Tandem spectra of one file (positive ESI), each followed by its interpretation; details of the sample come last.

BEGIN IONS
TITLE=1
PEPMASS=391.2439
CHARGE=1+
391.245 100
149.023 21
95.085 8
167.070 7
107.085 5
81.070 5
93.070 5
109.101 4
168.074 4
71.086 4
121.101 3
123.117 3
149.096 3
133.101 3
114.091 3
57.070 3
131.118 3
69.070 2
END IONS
Likely formula C21H36O5 ([M+Na]+, ion C21H36NaO5+). This scan alone may not settle the call. Estimated probability 0.88. Elutes at 303 s.
Peaks: 391.245 C21H36NaO5+ (precursor); 167.070 C9H11O3+; 149.096 C10H13O+; 149.023 C8H5O3+; 123.117 C9H15+; 109.101 C8H13+; 107.085 C8H11+; 95.085 C7H11+; 93.070 C7H9+; 81.070 C6H9+; 71.086 C5H11+; 69.070 C5H9+; 57.070 C4H9+

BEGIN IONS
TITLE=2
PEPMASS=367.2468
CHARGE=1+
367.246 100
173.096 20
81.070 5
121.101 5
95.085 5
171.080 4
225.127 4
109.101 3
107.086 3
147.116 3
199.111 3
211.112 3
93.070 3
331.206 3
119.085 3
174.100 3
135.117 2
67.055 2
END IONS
Likely formula C21H34O5 ([M+H]+, ion C21H35O5+). This scan alone may not settle the call. Estimated probability 0.78. Elutes at 300 s.
Peaks: 367.246 C21H35O5+ (precursor); 199.111 C14H15O+; 173.096 C12H13O+; 171.080 C12H11O+; 147.116 C11H15+; 135.117 C10H15+; 119.085 C9H11+; 109.101 C8H13+; 107.086 C8H11+; 95.085 C7H11+; 93.070 C7H9+; 81.070 C6H9+; 67.055 C5H7+

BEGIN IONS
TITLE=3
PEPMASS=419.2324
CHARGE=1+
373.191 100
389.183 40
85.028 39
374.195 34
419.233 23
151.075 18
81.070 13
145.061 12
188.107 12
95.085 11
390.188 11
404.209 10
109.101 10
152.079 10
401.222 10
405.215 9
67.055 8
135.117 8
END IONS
Ion formula probably C26H31N2O3+. Estimated probability 0.50. Elutes at 302 s.
Peaks: 419.233 C26H31N2O3+ (precursor); 405.215 C25H29N2O3+ loss of CH2; 401.222 C26H29N2O2+ loss of H2O; 373.191 C24H25N2O2+ loss of C2H6O; 188.107 C12H14NO+; 151.075 C9H11O2+; 145.061 C5H9N2O3+; 135.117 C10H15+; 109.101 C8H13+; 95.085 C7H11+; 85.028 C4H5O2+; 81.070 C6H9+; 67.055 C5H7+

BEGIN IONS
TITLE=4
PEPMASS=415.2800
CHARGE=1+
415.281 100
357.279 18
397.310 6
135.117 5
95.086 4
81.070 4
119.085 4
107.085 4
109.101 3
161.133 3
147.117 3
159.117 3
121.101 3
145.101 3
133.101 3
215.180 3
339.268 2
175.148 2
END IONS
Likely ChenoDeoxyCholic acid, CC(CCC(=O)O)C1CCC2C3C(O)CC4CC(O)CCC4(C)C3CCC12C or a close isomer (C24H40O4, [M+Na]+). Estimated probability 0.84. Elutes at 298 s.
Peaks: 415.281 C24H40NaO4+ (precursor); 357.279 C24H37O2+ loss of H3NaO2; 339.268 C24H35O+ loss of H5NaO3; 215.180 C16H23+; 175.148 C13H19+; 161.133 C12H17+; 159.117 C12H15+; 147.117 C11H15+; 145.101 C11H13+; 135.117 C10H15+; 119.085 C9H11+; 109.101 C8H13+; 107.085 C8H11+; 95.086 C7H11+; 81.070 C6H9+
Possible structures for C24H40O4 [M+Na]+ (probability): Deoxycholic acid, CC(CCC(=O)O)C1CCC2C3CCC4CC(O)CCC4(C)C3CC(O)C12C, p=30%; CC(CCC(=O)O)C1CCC2C3CCC4CC(O)CCC4(C)C3C(O)CC12C, p=7%; ChenoDeoxyCholic acid, CC(CCC(=O)O)C1CCC2C3C(O)CC4CC(O)CCC4(C)C3CCC12C, p=7%; not listed, p=56%

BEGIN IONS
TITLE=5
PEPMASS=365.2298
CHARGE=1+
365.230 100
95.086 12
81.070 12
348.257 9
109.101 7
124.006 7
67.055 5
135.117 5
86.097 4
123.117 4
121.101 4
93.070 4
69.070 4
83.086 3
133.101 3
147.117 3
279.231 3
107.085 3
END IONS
Neutral losses: C3H2O3 to 279.231. Small ions: 147.117 C11H15+, 135.117 C10H15+, 123.117 C9H15+, 109.101 C8H13+, 107.085 C8H11+, 95.086 C7H11+, 93.070 C7H9+, 86.097 C5H12N+, 83.086 C6H11+, 81.070 C6H9+, 69.070 C5H9+, 67.055 C5H7+. Formula: undetermined. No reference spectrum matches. Elutes at 305 s.

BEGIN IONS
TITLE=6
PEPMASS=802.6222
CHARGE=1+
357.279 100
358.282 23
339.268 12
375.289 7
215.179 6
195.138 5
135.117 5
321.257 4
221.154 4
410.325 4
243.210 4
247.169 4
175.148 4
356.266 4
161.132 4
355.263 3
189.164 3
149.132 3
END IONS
Ion formula probably C48H84NO8+. This ion alone may not settle the call. Estimated probability 0.87. Elutes at 298 s.
Peaks: 410.325 C24H44NO4+; 375.289 C24H39O3+; 357.279 C24H37O2+; 339.268 C24H35O+; 321.257 C24H33+; 221.154 C14H21O2+; 215.179 C16H23+; 195.138 C12H19O2+; 135.117 C10H15+

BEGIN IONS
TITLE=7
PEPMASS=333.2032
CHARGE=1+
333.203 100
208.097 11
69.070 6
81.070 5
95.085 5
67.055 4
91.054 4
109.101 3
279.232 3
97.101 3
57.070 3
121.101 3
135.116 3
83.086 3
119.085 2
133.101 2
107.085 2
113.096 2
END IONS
Ion formula probably C18H30NaO4+. Estimated probability 0.59. Elutes at 302 s.
Peaks: 333.203 C18H30NaO4+ (precursor); 135.116 C10H15+; 119.085 C9H11+; 113.096 C7H13O+; 109.101 C8H13+; 107.085 C8H11+; 97.101 C7H13+; 95.085 C7H11+; 91.054 C7H7+; 83.086 C6H11+; 81.070 C6H9+; 69.070 C5H9+; 67.055 C5H7+; 57.070 C4H9+

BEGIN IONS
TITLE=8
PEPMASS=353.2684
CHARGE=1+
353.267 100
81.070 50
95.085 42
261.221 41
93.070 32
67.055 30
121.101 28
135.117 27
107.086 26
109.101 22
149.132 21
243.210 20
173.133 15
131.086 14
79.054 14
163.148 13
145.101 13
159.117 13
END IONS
Tentatively the lipid MG 18:3 (C21H36O4, [M+H]+). Estimated probability 0.57. Elutes at 303 s.
Peaks: 353.267 C21H37O4+ (precursor); 261.221 C18H29O+ loss of C3H8O3; 243.210 C18H27+; 173.133 C13H17+; 163.148 C12H19+; 159.117 C12H15+; 149.132 C11H17+; 145.101 C11H13+; 135.117 C10H15+; 131.086 C10H11+; 109.101 C8H13+; 107.086 C8H11+; 95.085 C7H11+; 93.070 C7H9+; 81.070 C6H9+; 79.054 C6H7+; 67.055 C5H7+

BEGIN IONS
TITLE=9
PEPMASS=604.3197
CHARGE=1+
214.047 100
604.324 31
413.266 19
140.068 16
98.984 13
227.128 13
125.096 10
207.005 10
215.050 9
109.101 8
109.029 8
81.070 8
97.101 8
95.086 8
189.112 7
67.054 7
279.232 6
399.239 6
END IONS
Ion formula probably C34H47NNaO7+. This scan alone may not settle the call. Estimated probability 0.68. Elutes at 302 s.
Peaks: 604.324 C34H47NNaO7+ (precursor); 399.239 C21H35O7+; 279.232 C18H31O2+; 227.128 C12H19O4+; 214.047 C10H9NNaO3+; 189.112 C9H17O4+; 140.068 C5H11NNaO2+; 125.096 C8H13O+; 109.101 C8H13+; 109.029 C6H5O2+; 97.101 C7H13+; 95.086 C7H11+; 81.070 C6H9+; 67.054 C5H7+
Possible structures for C34H47NO7 [M+Na]+ (probability): CC(CCC(=O)O)C1CCC2C3C(O)CC4CC(OC(=O)CC5C(=O)Nc6ccccc65)CCC4(C)C3CC(O)C12C (in silico), p=12%; not listed, p=88%

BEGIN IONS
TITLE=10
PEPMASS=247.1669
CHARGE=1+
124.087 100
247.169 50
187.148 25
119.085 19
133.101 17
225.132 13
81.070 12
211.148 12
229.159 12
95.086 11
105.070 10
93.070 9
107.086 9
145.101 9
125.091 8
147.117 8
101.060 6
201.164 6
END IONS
Ion formula C16H23O2+; adduct and structure open. Estimated probability 1.00. Elutes at 297 s.
Peaks: 247.169 C16H23O2+ (precursor); 229.159 C16H21O+ loss of H2O; 211.148 C16H19+ loss of 2 H2O; 201.164 C15H21+ loss of CH2O2; 187.148 C14H19+ loss of C2H4O2; 147.117 C11H15+; 145.101 C11H13+; 119.085 C9H11+; 107.086 C8H11+; 105.070 C8H9+; 101.060 C5H9O2+; 95.086 C7H11+; 93.070 C7H9+; 81.070 C6H9+

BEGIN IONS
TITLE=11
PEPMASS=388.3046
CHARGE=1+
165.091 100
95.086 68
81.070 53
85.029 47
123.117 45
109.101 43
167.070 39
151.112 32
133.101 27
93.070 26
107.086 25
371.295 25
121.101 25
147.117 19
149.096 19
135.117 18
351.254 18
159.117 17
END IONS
Tentative formulas, best first: C21H42NO5+ (score 0.51, explains 92%). Assuming C21H42NO5+: fragment formulas: 167.070 C9H11O3+, 165.091 C10H13O2+, 159.117 C12H15+, 151.112 C10H15O+, 149.096 C10H13O+, 147.117 C11H15+, 135.117 C10H15+, 123.117 C9H15+, 109.101 C8H13+, 107.086 C8H11+, 95.086 C7H11+, 93.070 C7H9+, 85.029 C4H5O2+, 81.070 C6H9+. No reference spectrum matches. Elutes at 307 s.

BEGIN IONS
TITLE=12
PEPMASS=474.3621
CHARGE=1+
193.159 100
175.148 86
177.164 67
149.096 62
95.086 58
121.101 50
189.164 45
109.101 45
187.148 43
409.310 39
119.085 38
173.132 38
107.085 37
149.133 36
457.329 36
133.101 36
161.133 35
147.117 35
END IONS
Small ions: 173.132 C13H17+, 161.133 C12H17+, 149.133 C11H17+, 147.117 C11H15+, 119.085 C9H11+, 109.101 C8H13+, 107.085 C8H11+, 95.086 C7H11+. Tentative formulas, best first: C26H52NO4S+ (score 0.08, explains 87%). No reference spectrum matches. Elutes at 307 s.

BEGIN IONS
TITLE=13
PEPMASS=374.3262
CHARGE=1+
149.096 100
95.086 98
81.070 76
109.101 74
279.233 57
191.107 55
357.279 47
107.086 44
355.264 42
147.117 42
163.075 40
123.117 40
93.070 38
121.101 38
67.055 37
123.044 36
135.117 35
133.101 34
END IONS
Likely formula C21H40O4 ([M+NH4]+, ion C21H44NO4+). Estimated probability 0.86. Elutes at 309 s.
Peaks: 279.233 C18H31O2+ loss of C3H13NO2; 149.096 C10H13O+; 147.117 C11H15+; 135.117 C10H15+; 123.117 C9H15+; 123.044 C7H7O2+; 109.101 C8H13+; 107.086 C8H11+; 95.086 C7H11+; 93.070 C7H9+; 81.070 C6H9+; 67.055 C5H7+

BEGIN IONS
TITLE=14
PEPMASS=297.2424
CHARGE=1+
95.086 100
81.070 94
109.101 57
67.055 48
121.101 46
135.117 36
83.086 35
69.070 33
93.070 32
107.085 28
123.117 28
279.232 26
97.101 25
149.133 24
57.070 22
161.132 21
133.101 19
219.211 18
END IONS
Tentatively the lipid FA 18:1;O2 (C18H34O4, [M+H-H2O]+). Estimated probability 0.55. Elutes at 308 s.
Peaks: 279.232 C18H31O2+ loss of H2O; 219.211 C16H27+ loss of C2H6O3; 161.132 C12H17+; 149.133 C11H17+; 135.117 C10H15+; 123.117 C9H15+; 109.101 C8H13+; 107.085 C8H11+; 97.101 C7H13+; 95.086 C7H11+; 93.070 C7H9+; 83.086 C6H11+; 81.070 C6H9+; 69.070 C5H9+; 67.055 C5H7+; 57.070 C4H9+

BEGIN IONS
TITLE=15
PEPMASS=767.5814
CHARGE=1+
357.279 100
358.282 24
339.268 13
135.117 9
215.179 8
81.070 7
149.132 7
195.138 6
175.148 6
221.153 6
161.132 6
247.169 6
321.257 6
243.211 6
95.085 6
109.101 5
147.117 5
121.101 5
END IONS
Tentatively CC(CCC(=O)OC1CCC2(C)C(CCC3C2CC(O)C2(C)C(C(C)CCC(=O)O)CCC32)C1)C1CCC2C3CCC4CC(O)CCC4(C)C3CC(O)C12C or a related isomer (C48H78O7, [M+H]+). Likely class: Steroids and steroid derivatives. Estimated probability 0.51. Elutes at 299 s.
Peaks: 357.279 C24H37O2+; 339.268 C24H35O+; 321.257 C24H33+; 247.169 C16H23O2+; 243.211 C18H27+; 221.153 C14H21O2+; 215.179 C16H23+; 195.138 C12H19O2+; 175.148 C13H19+; 161.132 C12H17+; 149.132 C11H17+; 147.117 C11H15+; 135.117 C10H15+; 109.101 C8H13+; 95.085 C7H11+; 81.070 C6H9+

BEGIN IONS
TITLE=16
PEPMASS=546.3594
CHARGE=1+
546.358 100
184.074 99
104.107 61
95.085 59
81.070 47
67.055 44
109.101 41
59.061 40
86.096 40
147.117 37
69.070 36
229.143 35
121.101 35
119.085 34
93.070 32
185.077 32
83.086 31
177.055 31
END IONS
Small ions: 147.117 C11H15+, 119.085 C9H11+, 109.101 C8H13+, 104.107 C5H14NO+, 95.085 C7H11+, 93.070 C7H9+, 86.096 C5H12N+, 83.086 C6H11+, 81.070 C6H9+, 69.070 C5H9+, 67.055 C5H7+, 59.061 C2H7N2+. Formula: undetermined. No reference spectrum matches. Elutes at 304 s.

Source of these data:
Organism or sample type: Mus musculus
Instrument: Q Exactive
Study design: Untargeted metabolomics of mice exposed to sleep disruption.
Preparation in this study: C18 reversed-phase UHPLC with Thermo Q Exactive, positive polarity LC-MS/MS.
Sample: treatment: sleep disruption (group not specified); strain: C57BL/6N; method: C18 reversed-phase UHPLC, positive mode, Q Exactive
Data set: ONR MouseStudy
